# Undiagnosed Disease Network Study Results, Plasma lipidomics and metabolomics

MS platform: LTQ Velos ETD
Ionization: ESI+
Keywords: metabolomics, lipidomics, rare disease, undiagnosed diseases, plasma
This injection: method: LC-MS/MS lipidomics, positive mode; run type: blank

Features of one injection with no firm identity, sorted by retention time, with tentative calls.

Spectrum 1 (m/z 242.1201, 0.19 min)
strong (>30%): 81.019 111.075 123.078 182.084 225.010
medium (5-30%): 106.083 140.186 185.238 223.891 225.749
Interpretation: Tentative composition C12H20NO2S+. This scan alone may not settle the call. Much of the strong signal is not assigned to this ion.

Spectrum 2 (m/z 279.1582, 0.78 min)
strong (>30%): 149.023 [C8H5O3+] 220.970
medium (5-30%): 196.926 260.849
weak (<5%): 147.080 174.067 220.886 251.078
Interpretation: Likely formula C16H22O4 ([M+H]+, ion C16H23O4+). Class: Benzene and substituted derivatives. (p = 0.94).
Chance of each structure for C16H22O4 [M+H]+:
  Dibutyl phthalate, CCCCOC(=O)c1ccccc1C(=O)OCCCC (0.30)
  Diisobutyl phthalate, CC(C)COC(=O)c1ccccc1C(=O)OCC(C)C (0.11)
  MEHP, CCCCC(CC)COC(=O)c1ccccc1C(=O)O (0.08)
  Octyl hydrogen phthalate, CCCCCCCCOC(=O)c1ccccc1C(=O)O (0.05)
  other (0.46)

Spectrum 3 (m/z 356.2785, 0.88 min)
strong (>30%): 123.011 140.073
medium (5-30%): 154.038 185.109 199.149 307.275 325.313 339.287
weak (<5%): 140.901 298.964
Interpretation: Tentative composition C20H38NO4+. This scan alone may not settle the call. Much of the strong signal is not assigned to this ion.

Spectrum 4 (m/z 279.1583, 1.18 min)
strong (>30%): 149.023 [C8H5O3+]
medium (5-30%): 196.926 220.970
weak (<5%): 94.858 158.902 198.895 210.038 218.938
Interpretation: Likely formula C16H22O4 ([M+H]+, ion C16H23O4+). Class: Benzene and substituted derivatives. (p = 0.95).
Chance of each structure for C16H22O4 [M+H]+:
  Dibutyl phthalate, CCCCOC(=O)c1ccccc1C(=O)OCCCC (0.30)
  Diisobutyl phthalate, CC(C)COC(=O)c1ccccc1C(=O)OCC(C)C (0.11)
  MEHP, CCCCC(CC)COC(=O)c1ccccc1C(=O)O (0.08)
  Octyl hydrogen phthalate, CCCCCCCCOC(=O)c1ccccc1C(=O)O (0.05)
  other (0.46)

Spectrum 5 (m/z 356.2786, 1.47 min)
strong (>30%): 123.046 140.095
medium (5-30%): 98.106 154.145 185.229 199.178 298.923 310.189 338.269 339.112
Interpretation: Tentative composition C20H38NO4+. Much of the strong signal is not assigned to this ion.

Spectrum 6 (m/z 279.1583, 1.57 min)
strong (>30%): 149.023 [C8H5O3+]
medium (5-30%): 158.903 162.929 196.927 220.970
weak (<5%): 116.087 219.135 229.925 257.755 260.847
Interpretation: Likely formula C16H22O4 ([M+H]+, ion C16H23O4+). Class: Benzene and substituted derivatives. This scan alone may not settle the call. (p = 0.86).
Chance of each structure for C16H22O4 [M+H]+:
  Dibutyl phthalate, CCCCOC(=O)c1ccccc1C(=O)OCCCC (0.30)
  Diisobutyl phthalate, CC(C)COC(=O)c1ccccc1C(=O)OCC(C)C (0.07)
  MEHP, CCCCC(CC)COC(=O)c1ccccc1C(=O)O (0.04)
  Octyl hydrogen phthalate, CCCCCCCCOC(=O)c1ccccc1C(=O)O (0.04)
  other (0.55)

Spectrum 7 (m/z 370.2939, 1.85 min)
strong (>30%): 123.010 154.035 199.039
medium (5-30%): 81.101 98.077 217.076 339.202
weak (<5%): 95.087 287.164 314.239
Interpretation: Tentative composition C21H40NO4+. Much of the strong signal is not assigned to this ion.

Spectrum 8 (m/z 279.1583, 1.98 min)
strong (>30%): 149.023 [C8H5O3+]
medium (5-30%): 158.903 196.926 218.934 220.888 220.970 252.926
weak (<5%): 109.135 111.102 162.930
Interpretation: Likely formula C16H22O4 ([M+H]+, ion C16H23O4+). This scan alone may not settle the call. (p = 0.75).
Chance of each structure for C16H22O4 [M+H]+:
  Dibutyl phthalate, CCCCOC(=O)c1ccccc1C(=O)OCCCC (0.22)
  Diisobutyl phthalate, CC(C)COC(=O)c1ccccc1C(=O)OCC(C)C (0.06)
  Octyl hydrogen phthalate, CCCCCCCCOC(=O)c1ccccc1C(=O)O (0.05)
  other (0.67)

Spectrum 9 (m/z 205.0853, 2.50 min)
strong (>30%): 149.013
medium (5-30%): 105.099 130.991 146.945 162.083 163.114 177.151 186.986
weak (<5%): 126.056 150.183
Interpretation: Tentative composition C12H13O3+. Possibly formed in the source. Much of the strong signal is not assigned to this ion.

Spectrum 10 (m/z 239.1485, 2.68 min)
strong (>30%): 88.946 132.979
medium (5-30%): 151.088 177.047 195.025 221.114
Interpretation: Composition C10H23O6+; not identified further. This scan alone may not settle the call. Much of the strong signal is not assigned to this ion.

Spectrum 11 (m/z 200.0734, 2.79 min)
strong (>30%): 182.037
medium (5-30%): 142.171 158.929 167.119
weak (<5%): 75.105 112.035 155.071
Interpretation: Tentative composition C9H14NO2S+. This scan alone may not settle the call. Much of the strong signal is not assigned to this ion.

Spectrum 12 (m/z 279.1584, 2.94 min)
strong (>30%): 149.023 [C8H5O3+]
medium (5-30%): 196.926 220.970
weak (<5%): 128.055 158.902 162.928 225.932 252.923
Interpretation: Likely formula C16H22O4 ([M+H]+, ion C16H23O4+). (p = 0.95).
Chance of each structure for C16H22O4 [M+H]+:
  Dibutyl phthalate, CCCCOC(=O)c1ccccc1C(=O)OCCCC (0.30)
  Diisobutyl phthalate, CC(C)COC(=O)c1ccccc1C(=O)OCC(C)C (0.11)
  MEHP, CCCCC(CC)COC(=O)c1ccccc1C(=O)O (0.08)
  Octyl hydrogen phthalate, CCCCCCCCOC(=O)c1ccccc1C(=O)O (0.05)
  other (0.46)

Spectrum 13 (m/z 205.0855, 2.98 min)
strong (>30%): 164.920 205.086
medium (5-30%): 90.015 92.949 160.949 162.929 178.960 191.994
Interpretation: Tentative composition C12H13O3+. This scan alone may not settle the call.

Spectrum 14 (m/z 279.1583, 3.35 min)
strong (>30%): 149.023 [C8H5O3+]
medium (5-30%): 196.927 220.971 252.928
weak (<5%): 95.085 149.080 157.055 158.904 215.122 220.888
Interpretation: Likely formula C16H22O4 ([M+H]+, ion C16H23O4+). Class: Benzene and substituted derivatives. (p = 0.94).
Chance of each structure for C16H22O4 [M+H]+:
  Dibutyl phthalate, CCCCOC(=O)c1ccccc1C(=O)OCCCC (0.30)
  Diisobutyl phthalate, CC(C)COC(=O)c1ccccc1C(=O)OCC(C)C (0.11)
  MEHP, CCCCC(CC)COC(=O)c1ccccc1C(=O)O (0.08)
  Octyl hydrogen phthalate, CCCCCCCCOC(=O)c1ccccc1C(=O)O (0.05)
  other (0.46)

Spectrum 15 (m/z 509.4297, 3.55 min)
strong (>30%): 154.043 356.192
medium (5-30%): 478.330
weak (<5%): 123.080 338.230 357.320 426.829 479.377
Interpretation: Tentative composition C30H57N2O4+. This scan alone may not settle the call. Much of the strong signal is not assigned to this ion.
